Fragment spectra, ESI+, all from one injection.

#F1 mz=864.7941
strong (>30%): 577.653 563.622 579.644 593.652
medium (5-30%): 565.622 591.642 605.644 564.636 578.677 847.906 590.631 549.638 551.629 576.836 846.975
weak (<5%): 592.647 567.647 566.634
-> Composition C54H106NO6+; not identified further. Class: Glycerolipids. This scan alone may not settle the call. Estimated probability 0.97. Retention time: 28.3 min.
Assigned peaks: 591.642 C41H83O+; 579.644 C40H83O+

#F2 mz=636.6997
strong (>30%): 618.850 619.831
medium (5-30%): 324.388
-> Reads as inorganic or metal-containing ion. This scan alone may not settle the call. Estimated probability 0.78. Retention time: 28.3 min.

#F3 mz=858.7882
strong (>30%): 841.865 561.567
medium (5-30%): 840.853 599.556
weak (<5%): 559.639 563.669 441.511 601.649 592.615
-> Ion formula probably C55H104NO5+. This scan alone may not settle the call. Some main peaks are unassigned, so the spectrum may be mixed. Retention time: 28.3 min.

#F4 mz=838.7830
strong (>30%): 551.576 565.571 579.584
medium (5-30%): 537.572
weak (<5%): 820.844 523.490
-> Ion formula probably C52H104NO6+. Retention time: 28.3 min.

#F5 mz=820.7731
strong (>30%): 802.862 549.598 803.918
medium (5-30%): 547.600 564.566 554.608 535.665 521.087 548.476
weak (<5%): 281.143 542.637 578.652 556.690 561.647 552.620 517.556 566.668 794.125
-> Ion formula probably C52H102NO5+. Retention time: 28.4 min.

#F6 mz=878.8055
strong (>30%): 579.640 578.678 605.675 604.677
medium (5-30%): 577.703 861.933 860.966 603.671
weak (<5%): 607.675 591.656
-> Composition C55H106NO6+; not identified further. What was isolated is the M+2 isotope of that ion. Retention time: 28.4 min.

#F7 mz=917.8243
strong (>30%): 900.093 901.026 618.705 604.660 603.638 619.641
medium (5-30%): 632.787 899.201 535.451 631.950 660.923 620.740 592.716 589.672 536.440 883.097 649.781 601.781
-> Ion formula probably C57H109N2O6+. Another ion of the same compound would help confirm this. Retention time: 28.4 min.

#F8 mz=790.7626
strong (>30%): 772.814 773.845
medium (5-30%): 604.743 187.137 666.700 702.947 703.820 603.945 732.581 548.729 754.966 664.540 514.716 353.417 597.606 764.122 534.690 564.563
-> Ion formula probably C51H100NO4+. This scan alone may not settle the call. Retention time: 28.5 min.

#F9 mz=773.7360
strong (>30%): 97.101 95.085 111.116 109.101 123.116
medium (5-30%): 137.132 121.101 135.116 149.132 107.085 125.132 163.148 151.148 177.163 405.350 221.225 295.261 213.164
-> Ion formula probably C51H97O4+. Estimated probability 0.68. Retention time: 28.5 min.
Assigned peaks: 405.350 C30H45+; 213.164 C16H21+; 177.163 C13H21+; 163.148 C12H19+; 151.148 C11H19+; 149.132 C11H17+; 137.132 C10H17+; 135.116 C10H15+; 125.132 C9H17+; 123.116 C9H15+; 121.101 C9H13+; 111.116 C8H15+; 109.101 C8H13+; 107.085 C8H11+; 97.101 C7H13+; 95.085 C7H11+

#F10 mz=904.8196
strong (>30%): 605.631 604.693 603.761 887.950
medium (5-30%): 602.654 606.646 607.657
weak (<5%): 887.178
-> Ion formula probably C57H108NO6+. What was isolated is the M+2 isotope of that ion. Retention time: 28.5 min.

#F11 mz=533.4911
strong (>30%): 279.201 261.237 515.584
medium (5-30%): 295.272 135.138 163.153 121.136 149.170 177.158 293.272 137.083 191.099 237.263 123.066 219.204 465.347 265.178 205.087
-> Ion formula probably C35H65O3+. This scan alone may not settle the call. Some main peaks are unassigned, so the spectrum may be mixed. Retention time: 28.5 min.

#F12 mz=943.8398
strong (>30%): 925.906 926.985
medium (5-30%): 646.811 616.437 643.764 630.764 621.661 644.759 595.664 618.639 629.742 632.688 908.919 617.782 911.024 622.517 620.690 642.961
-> Ion formula probably C59H111N2O6+. Another ion of the same compound would help confirm this. Retention time: 28.6 min.

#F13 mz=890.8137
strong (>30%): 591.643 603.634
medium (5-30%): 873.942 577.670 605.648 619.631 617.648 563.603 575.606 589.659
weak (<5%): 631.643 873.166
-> Ion formula probably C56H108NO6+. Retention time: 28.6 min.
Assigned peaks: 591.643 C41H83O+

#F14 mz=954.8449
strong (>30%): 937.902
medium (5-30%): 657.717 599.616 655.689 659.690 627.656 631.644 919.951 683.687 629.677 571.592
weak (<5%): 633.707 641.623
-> Ion formula probably C61H112NO6+. Retention time: 28.6 min.

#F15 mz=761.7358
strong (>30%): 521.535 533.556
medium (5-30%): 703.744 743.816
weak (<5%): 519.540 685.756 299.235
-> Ion formula probably C50H97O4+. This scan alone may not settle the call. Some main peaks are unassigned, so the spectrum may be mixed. Retention time: 28.8 min.

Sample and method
Source given for the study: soil microbial community
MS platform: LTQ Orbitrap Velos Pro
Study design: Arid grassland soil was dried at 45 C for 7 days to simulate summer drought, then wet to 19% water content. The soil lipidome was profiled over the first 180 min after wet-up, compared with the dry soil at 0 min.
Time: 10 min after wet-up
Method: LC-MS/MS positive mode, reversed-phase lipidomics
Material: arid grassland soil
Treatment: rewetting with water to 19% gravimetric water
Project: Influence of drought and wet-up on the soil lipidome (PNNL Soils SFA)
Keywords: soil lipidomics, drought, wet-up
Accession: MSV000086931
